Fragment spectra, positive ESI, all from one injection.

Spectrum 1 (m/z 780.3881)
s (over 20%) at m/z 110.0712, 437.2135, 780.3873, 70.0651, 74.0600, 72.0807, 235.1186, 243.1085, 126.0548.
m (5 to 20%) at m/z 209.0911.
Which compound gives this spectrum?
Best ion formula, uncertain: C34H54N9O12+. Confidence 0.59. RT 3.4 min.
Ranked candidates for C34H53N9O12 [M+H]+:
- CC(=O)NC(C(=O)NC(C(=O)NC(C(=O)N1CCCC1C(=O)N1CCCC1C(=O)NC(Cc1cnc[nH]1)C(=O)NC(CO)C(=O)O)C(C)C)C(C)O)C(C)O (in silico) (0.14)
- none of these (0.86)
Peak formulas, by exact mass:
- 780.3873: C34H54N9O12+ precursor
- 243.1085: C9H15N4O4+
- 235.1186: C11H15N4O2+
- 209.0911: C10H13N2O3+
- 126.0548: C6H8NO2+
- 110.0712: C5H8N3+
- 74.0600: C3H8NO+
- 72.0807: C4H10N+
- 70.0651: C4H8N+

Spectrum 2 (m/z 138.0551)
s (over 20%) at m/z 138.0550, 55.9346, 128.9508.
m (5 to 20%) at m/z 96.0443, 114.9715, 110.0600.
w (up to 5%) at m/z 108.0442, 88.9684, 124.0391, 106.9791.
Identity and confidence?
Ion formula C7H8NO2+; adduct and structure open. RT 3.4 min.

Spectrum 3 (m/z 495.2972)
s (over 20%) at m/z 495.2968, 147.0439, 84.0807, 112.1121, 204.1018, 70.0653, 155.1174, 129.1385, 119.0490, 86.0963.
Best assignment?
Best ion formula, uncertain: C28H39N4O4+. This spectrum alone may not be enough to confirm it. Confidence 0.55. RT 3.4 min.
Ranked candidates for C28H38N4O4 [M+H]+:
- O=C1CC(c2ccc(O)cc2)NCCCNCCCCN(C(=O)C=Cc2ccc(O)cc2)CCCN1 (0.16)
- none of these (0.84)
Peak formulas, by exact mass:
- 495.2968: C28H39N4O4+ precursor
- 204.1018: C12H14NO2+
- 155.1174: C8H15N2O+
- 147.0439: C9H7O2+
- 129.1385: C7H17N2+
- 119.0490: C8H7O+
- 112.1121: C7H14N+
- 86.0963: C5H12N+
- 84.0807: C5H10N+
- 70.0653: C4H8N+

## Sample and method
Organism or sample type: Mus musculus
MS platform: Q Exactive
Extract: 70% methanol
Genotype: Baat knockout
Material: feces
Dataset: BAAT knockout mouse metabolome
Tags: Mouse, bile acid, BAAT
